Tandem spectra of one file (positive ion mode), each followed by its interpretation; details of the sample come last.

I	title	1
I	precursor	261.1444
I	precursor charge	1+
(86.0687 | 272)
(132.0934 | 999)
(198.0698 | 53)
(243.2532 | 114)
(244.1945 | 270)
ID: C11H21N2O5+; most likely C11H20N2O5 as [M+H]+. No structure assigned. This scan alone may not settle the call. RT = 1026 s Collision energy 35.
Chance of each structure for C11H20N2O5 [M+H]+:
gamma-Glutamylleucine, CC(C)CC(NC(=O)CCC(N)C(=O)O)C(=O)O: 0.10
other: 0.90

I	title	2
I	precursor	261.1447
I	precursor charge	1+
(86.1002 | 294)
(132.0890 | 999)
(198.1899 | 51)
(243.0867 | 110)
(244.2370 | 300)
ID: C11H21N2O5+; most likely C11H20N2O5 as [M+H]+. No structure assigned. This scan alone may not settle the call. RT = 1028 s Collision energy 35.
Chance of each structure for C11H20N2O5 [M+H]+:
gamma-Glutamylleucine, CC(C)CC(NC(=O)CCC(N)C(=O)O)C(=O)O: 0.10
other: 0.90

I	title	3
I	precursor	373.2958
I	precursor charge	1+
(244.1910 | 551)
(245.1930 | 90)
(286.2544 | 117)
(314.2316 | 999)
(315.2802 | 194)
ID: Tentative composition C22H37N4O+. This scan alone may not settle the call. Much of the strong signal is not assigned to this ion. RT = 1036 s Collision energy 35.

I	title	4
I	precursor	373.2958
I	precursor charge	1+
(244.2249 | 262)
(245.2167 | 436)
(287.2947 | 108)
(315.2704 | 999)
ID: Tentative composition C22H37N4O+. This scan alone may not settle the call. RT = 1037 s Collision energy 35.

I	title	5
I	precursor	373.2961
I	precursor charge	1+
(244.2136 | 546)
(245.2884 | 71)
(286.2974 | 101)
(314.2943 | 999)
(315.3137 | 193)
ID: Tentative composition C22H37N4O+. This scan alone may not settle the call. Much of the strong signal is not assigned to this ion. RT = 1038 s Collision energy 35.

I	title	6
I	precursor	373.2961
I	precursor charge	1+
(244.2399 | 413) [C13H30N3O+]
(245.2145 | 383)
(286.2791 | 70)
(287.2721 | 97)
(314.2730 | 607)
(315.2916 | 999)
ID: Tentative composition C22H37N4O+. This scan alone may not settle the call. RT = 1038 s Collision energy 35.

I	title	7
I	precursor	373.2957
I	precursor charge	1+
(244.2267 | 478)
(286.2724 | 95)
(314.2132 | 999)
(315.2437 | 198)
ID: Tentative composition C22H37N4O+. This scan alone may not settle the call. RT = 1039 s Collision energy 35.

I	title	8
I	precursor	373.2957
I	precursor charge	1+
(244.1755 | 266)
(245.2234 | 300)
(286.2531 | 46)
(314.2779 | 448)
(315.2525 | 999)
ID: Tentative composition C22H37N4O+. This scan alone may not settle the call. Much of the strong signal is not assigned to this ion. RT = 1040 s Collision energy 35.

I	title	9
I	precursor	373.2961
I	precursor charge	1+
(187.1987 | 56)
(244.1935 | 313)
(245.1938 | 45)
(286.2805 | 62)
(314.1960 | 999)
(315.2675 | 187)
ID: Tentative composition C22H37N4O+. This scan alone may not settle the call. Much of the strong signal is not assigned to this ion. RT = 1041 s Collision energy 35.

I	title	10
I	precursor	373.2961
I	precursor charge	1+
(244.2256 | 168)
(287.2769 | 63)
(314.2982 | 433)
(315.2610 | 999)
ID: Tentative composition C22H37N4O+. This scan alone may not settle the call. Much of the strong signal is not assigned to this ion. RT = 1042 s Collision energy 35.

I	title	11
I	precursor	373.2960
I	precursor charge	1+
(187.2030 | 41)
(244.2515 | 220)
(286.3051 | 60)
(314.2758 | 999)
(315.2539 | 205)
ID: Tentative composition C22H37N4O+. This scan alone may not settle the call. Much of the strong signal is not assigned to this ion. RT = 1042 s Collision energy 35.

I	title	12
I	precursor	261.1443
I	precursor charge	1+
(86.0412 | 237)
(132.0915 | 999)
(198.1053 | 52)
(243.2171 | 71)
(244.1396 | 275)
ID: The ion is C11H21N2O5+. This scan alone may not settle the call. Much of the strong signal is not assigned to this ion. RT = 1043 s Collision energy 35.

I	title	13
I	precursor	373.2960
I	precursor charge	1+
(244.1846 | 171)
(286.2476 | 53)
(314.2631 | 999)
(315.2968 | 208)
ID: Tentative composition C22H37N4O+. This scan alone may not settle the call. RT = 1044 s Collision energy 35.

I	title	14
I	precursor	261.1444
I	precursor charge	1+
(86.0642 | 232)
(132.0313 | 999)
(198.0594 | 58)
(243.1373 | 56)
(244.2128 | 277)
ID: C11H21N2O5+; most likely C11H20N2O5 as [M+H]+. No structure assigned. This scan alone may not settle the call. RT = 1045 s Collision energy 35.
Chance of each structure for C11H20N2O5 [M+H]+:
gamma-Glutamylleucine, CC(C)CC(NC(=O)CCC(N)C(=O)O)C(=O)O: 0.10
other: 0.90

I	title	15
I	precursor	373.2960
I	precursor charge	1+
(244.2565 | 88)
(245.2169 | 102)
(314.2534 | 269)
(315.2573 | 999) [C19H31N4+]
ID: Tentative composition C22H37N4O+. This scan alone may not settle the call. RT = 1045 s Collision energy 35.

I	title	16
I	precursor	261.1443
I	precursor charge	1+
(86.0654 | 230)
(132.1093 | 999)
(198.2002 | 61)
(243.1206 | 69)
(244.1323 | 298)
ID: The ion is C11H21N2O5+. This scan alone may not settle the call. RT = 1046 s Collision energy 35.

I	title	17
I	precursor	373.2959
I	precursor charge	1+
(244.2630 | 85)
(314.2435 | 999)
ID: Tentative composition C22H37N4O+. This scan alone may not settle the call. RT = 1046 s Collision energy 35.

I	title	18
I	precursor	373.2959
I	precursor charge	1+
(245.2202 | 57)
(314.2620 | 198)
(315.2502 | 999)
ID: Tentative composition C22H37N4O+. This scan alone may not settle the call. Much of the strong signal is not assigned to this ion. RT = 1046 s Collision energy 35.

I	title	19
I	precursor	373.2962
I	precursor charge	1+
(244.1575 | 44)
(314.2597 | 999) [C20H32N3+]
ID: Tentative composition C22H37N4O+. RT = 1047 s Collision energy 35.

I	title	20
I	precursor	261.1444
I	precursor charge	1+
(132.0649 | 999) [C5H10NO3+]
(198.1603 | 63)
(243.0880 | 69)
(244.1548 | 290)
ID: C11H21N2O5+; most likely C11H20N2O5 as [M+H]+. No structure assigned. This scan alone may not settle the call. RT = 1049 s Collision energy 35.
Chance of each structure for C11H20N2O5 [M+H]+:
gamma-Glutamylleucine, CC(C)CC(NC(=O)CCC(N)C(=O)O)C(=O)O: 0.10
other: 0.90

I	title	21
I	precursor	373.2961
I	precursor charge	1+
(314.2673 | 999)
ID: Tentative composition C22H37N4O+. This scan alone may not settle the call. Much of the strong signal is not assigned to this ion. RT = 1050 s Collision energy 35.

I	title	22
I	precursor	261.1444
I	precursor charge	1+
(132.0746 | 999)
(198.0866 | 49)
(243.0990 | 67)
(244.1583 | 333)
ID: The ion is C11H21N2O5+. This scan alone may not settle the call. RT = 1050 s Collision energy 35.

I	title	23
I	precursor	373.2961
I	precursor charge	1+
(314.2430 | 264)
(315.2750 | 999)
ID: Tentative composition C22H37N4O+. This scan alone may not settle the call. Much of the strong signal is not assigned to this ion. RT = 1051 s Collision energy 35.

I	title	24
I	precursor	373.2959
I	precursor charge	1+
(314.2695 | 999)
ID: Tentative composition C22H37N4O+. This scan alone may not settle the call. RT = 1052 s Collision energy 35.

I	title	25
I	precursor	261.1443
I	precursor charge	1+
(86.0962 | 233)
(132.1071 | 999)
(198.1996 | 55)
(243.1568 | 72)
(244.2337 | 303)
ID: C11H21N2O5+; most likely C11H20N2O5 as [M+H]+. No structure assigned. Much of the strong signal is not assigned to this ion. RT = 1052 s Collision energy 35.

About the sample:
Listed for the study as a whole: Physcomitrium patens, blank sample
Acquired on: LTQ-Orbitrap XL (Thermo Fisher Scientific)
Run details: organism: Physcomitrium patens; strain: Gransden; treatment: 18O treatment; tissue: gametophore
Study: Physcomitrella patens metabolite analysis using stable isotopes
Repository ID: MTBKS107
